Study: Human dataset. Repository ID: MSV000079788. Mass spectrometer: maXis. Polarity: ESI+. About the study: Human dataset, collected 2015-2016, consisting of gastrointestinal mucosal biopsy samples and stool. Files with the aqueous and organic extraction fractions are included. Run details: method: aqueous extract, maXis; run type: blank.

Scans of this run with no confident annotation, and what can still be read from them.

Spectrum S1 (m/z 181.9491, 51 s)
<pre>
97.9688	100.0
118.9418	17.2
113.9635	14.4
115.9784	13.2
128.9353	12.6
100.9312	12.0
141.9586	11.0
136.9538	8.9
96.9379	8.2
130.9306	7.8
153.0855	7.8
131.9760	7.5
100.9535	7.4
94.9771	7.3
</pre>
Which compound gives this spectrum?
Likely inorganic or metal-containing ion. Estimated probability 0.80.

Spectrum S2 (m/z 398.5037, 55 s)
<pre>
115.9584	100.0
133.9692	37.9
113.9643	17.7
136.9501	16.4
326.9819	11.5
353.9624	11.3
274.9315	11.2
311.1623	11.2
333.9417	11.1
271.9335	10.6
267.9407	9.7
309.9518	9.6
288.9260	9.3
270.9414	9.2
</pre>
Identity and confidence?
Likely inorganic or metal-containing ion. This scan alone may not settle the call. Estimated probability 0.77.

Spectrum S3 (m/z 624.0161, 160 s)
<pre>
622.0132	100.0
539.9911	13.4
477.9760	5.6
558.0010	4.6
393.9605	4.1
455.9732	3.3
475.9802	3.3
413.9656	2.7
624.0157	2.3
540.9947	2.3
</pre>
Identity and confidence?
Likely inorganic or metal-containing ion. Estimated probability 0.80.

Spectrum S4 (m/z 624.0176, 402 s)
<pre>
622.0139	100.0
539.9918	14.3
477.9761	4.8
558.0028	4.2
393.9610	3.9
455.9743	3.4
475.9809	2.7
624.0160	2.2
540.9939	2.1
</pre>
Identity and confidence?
Likely inorganic or metal-containing ion. Estimated probability 0.80.

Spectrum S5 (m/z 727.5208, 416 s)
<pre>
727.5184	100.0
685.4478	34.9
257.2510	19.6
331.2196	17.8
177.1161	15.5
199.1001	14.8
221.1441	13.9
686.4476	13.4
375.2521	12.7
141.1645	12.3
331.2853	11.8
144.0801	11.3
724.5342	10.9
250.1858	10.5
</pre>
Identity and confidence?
Formula: undetermined. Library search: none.

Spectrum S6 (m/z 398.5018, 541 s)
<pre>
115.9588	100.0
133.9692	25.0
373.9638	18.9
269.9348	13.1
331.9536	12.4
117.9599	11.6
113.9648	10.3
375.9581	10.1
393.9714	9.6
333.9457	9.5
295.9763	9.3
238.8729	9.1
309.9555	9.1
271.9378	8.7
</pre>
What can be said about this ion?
Likely inorganic or metal-containing ion. Estimated probability 0.80.

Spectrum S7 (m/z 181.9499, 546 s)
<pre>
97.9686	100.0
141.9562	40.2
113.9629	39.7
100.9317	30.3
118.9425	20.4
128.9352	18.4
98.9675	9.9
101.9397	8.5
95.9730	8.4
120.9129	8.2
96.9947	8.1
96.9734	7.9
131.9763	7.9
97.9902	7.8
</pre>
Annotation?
Likely inorganic or metal-containing ion. Estimated probability 0.80.

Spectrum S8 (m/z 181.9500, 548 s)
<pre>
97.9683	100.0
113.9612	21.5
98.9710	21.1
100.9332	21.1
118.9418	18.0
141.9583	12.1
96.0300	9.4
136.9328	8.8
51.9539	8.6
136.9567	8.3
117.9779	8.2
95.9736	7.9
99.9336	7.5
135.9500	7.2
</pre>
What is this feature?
Likely inorganic or metal-containing ion. Estimated probability 0.80.
